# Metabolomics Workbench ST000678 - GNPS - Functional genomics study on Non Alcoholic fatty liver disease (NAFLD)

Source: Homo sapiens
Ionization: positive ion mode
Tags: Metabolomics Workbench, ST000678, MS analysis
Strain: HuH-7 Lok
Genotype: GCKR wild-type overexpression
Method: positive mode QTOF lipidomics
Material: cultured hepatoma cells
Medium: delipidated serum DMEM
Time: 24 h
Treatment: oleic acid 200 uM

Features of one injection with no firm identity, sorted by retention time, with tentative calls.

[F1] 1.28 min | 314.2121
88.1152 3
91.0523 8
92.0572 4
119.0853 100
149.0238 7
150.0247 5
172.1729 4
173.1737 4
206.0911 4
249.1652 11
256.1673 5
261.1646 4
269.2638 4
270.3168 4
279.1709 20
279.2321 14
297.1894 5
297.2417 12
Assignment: By mass alone: 119.0853 C9H11+. Formula candidates: C20H28NO2+ (30% of fragment height). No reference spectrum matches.

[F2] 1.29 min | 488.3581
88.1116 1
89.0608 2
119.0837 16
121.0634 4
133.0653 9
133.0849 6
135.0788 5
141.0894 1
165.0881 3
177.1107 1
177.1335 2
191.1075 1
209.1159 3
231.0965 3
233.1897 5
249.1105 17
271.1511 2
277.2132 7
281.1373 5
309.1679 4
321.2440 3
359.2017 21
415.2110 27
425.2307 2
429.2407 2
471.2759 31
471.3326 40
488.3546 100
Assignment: Ion formula C26H50NO7+; adduct and structure open. A better scan would help confirm this.

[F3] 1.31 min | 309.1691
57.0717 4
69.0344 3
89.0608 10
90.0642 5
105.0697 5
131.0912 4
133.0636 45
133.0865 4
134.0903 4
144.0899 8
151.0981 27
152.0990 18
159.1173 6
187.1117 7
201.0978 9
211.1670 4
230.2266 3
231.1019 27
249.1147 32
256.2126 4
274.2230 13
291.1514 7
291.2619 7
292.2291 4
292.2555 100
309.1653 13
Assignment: By mass alone: 159.1173 C12H15+, 105.0697 C8H9+, 89.0608 C4H9O2+. Formula: undetermined. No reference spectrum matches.

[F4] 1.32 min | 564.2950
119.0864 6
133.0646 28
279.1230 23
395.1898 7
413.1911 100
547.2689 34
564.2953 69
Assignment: C33H42NO7+; most likely C33H38O7 as [M+NH4]+. No structure assigned.

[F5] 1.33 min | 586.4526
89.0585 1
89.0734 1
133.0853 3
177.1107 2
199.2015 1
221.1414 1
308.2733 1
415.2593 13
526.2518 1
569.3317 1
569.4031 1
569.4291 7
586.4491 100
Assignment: Neutral losses: NH3 to 569.4291. By mass alone: 89.0585 C4H9O2+. Formula candidates: C35H60N3O4+ (73% of fragment height). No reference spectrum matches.

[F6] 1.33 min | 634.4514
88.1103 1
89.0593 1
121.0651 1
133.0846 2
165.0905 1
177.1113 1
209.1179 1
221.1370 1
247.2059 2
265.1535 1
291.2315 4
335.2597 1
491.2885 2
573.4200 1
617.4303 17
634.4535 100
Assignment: Tentatively Nonoxynol-9, CCCCCCCCCc1ccc(OCCOCCOCCOCCOCCOCCOCCOCCOCCO)cc1 (C33H60O10, [M+NH4]+). Likely class: Phenol ethers. (p = 0.56).
Structure candidates for C33H60O10 [M+NH4]+, most likely first: Nonoxynol-9, CCCCCCCCCc1ccc(OCCOCCOCCOCCOCCOCCOCCOCCOCCO)cc1, p=56%; CCC(C)CCC(CC)c1ccc(OCCOCCOCCOCCOCCOCCOCCOCCOCCO)cc1, p=7%; CCC(C)CC(C)(CC)c1ccc(OCCOCCOCCOCCOCCOCCOCCOCCOCCO)cc1, p=6%; CCCCCCC(C)(C)c1ccc(OCCOCCOCCOCCOCCOCCOCCOCCOCCO)cc1, p=4%; none of these, p=27%
Assigned peaks: 634.4535: C33H64NO10+ (precursor); 617.4303: C33H61O10+ loss of NH3; 491.2885: C24H43O10+; 335.2597: C21H35O3+; 291.2315: C19H31O2+; 247.2059: C17H27O+; 221.1370: C10H21O5+; 177.1113: C8H17O4+; 121.0651: C8H9O+; 89.0593: C4H9O2+

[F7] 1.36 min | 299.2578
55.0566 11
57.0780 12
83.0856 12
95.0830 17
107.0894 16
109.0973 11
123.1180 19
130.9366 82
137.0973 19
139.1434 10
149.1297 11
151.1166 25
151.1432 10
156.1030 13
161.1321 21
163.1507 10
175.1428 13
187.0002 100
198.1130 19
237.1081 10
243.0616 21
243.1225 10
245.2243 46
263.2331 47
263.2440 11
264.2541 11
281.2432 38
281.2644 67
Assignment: By mass alone: 123.1180 C9H15+, 83.0856 C6H11+. Formula: undetermined. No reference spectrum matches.

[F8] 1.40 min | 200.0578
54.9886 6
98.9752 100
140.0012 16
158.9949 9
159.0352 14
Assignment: Likely calcium adduct ion: CaC7H14NO3+. (p = 0.58)

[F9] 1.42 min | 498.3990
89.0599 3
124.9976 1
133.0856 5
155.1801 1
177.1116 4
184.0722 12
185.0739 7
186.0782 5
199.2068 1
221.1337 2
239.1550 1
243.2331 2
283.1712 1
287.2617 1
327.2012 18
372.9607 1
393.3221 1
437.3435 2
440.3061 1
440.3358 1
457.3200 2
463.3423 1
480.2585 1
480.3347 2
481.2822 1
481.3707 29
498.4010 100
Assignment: Neutral losses: NH3 to 481.3707. By mass alone: 89.0599 C4H9O2+. Formula: undetermined. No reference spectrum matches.

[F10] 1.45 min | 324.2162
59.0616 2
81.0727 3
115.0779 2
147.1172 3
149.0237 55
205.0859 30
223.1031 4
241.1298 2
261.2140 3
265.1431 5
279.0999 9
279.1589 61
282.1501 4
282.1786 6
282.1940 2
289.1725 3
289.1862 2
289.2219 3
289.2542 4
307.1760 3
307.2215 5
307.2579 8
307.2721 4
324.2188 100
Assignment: C18H30NO4+; most likely C18H26O4 as [M+NH4]+. No structure assigned. Likely class: Benzene and substituted derivatives. A better scan would help confirm this. (p = 0.76).
Structure candidates for C18H26O4 [M+NH4]+, most likely first: 1-O-butyl 4-O-hexyl benzene-1,4-dicarboxylate, CCCCCCOC(=O)c1ccc(C(=O)OCCCC)cc1, p=9%; 1-O-butyl 2-O-hexyl benzene-1,2-dicarboxylate, CCCCCCOC(=O)c1ccccc1C(=O)OCCCC, p=5%; 1-O-butyl 3-O-hexyl benzene-1,3-dicarboxylate, CCCCCCOC(=O)c1cccc(C(=O)OCCCC)c1, p=3%; none of these, p=83%
Assigned peaks: 324.2188: C18H30NO4+ (precursor); 279.1589: C16H23O4+ loss of C2H7N; 265.1431: C15H21O4+ loss of C3H9N; 149.0237: C8H5O3+; 147.1172: C11H15+

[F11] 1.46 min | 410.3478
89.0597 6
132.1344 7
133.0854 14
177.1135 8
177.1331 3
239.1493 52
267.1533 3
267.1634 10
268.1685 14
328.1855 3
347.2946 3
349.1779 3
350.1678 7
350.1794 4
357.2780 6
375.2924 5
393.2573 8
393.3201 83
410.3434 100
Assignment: Neutral losses: NH3 to 393.3201. By mass alone: 89.0597 C4H9O2+. Formula: undetermined. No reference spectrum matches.

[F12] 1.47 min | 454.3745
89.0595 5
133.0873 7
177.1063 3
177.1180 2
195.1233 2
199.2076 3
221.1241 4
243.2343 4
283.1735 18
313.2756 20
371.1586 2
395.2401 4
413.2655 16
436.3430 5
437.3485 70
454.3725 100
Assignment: C23H52NO7+; most likely C23H48O7 as [M+NH4]+. No structure assigned. Likely class: Organooxygen compounds. A better scan would help confirm this. (p = 0.85).
Structure candidates for C23H48O7 [M+NH4]+, most likely first: CCCCCCCCCCCOCCOCCOCCOCCOCCOCCO, p=36%; none of these, p=64%
Assigned peaks: 454.3725: C23H52NO7+ (precursor); 437.3485: C23H49O7+ loss of NH3; 283.1735: C12H27O7+; 89.0595: C4H9O2+

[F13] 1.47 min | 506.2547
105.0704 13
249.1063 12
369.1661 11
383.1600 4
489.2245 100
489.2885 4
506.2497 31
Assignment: By mass alone: 105.0704 C8H9+. Formula candidates: C22H40N3O8S+ (81% of fragment height). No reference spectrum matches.

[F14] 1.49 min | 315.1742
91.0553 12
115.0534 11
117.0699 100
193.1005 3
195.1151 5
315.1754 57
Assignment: Best ion formula, uncertain: C23H23O+. (p = 0.78).
Assigned peaks: 315.1754: C23H23O+ (precursor); 117.0699: C9H9+; 115.0534: C9H7+; 91.0553: C7H7+

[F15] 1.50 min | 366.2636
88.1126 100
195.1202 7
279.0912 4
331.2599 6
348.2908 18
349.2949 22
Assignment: By mass alone: 88.1126 C5H14N+. Formula candidates: C21H36NO4+ (47% of fragment height). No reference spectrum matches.

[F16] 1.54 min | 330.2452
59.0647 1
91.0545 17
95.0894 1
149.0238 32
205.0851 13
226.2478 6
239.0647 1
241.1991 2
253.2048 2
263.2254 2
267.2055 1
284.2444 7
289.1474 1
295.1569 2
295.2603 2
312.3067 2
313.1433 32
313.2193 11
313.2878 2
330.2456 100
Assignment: Ion formula C18H36NO2S+; adduct and structure open.

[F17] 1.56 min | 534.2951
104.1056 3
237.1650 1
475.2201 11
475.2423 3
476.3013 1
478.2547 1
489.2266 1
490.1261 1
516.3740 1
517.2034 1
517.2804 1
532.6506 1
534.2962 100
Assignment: C24H50KNO7P+; most likely C24H50NO7P as [M+K]+. No structure assigned. Likely class: Glycerophospholipids. A better scan would help confirm this. (p = 0.77).
Assigned peaks: 534.2962: C24H50KNO7P+ (precursor); 475.2201: C21H41KO7P+ loss of C3H9N; 237.1650: C18H21+

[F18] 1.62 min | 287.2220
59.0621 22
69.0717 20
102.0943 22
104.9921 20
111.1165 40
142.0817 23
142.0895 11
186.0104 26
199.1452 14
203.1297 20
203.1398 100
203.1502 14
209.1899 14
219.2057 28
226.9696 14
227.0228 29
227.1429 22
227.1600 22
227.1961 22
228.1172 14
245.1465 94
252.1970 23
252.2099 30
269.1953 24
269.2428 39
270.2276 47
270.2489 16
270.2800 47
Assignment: Best ion formula, uncertain: C16H31O4+.

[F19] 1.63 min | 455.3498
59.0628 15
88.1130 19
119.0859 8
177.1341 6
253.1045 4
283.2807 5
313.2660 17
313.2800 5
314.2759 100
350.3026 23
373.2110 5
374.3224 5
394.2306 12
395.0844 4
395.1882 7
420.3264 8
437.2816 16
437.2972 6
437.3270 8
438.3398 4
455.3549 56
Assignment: By mass alone: 119.0859 C9H11+, 88.1130 C5H14N+. Formula: undetermined. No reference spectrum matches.
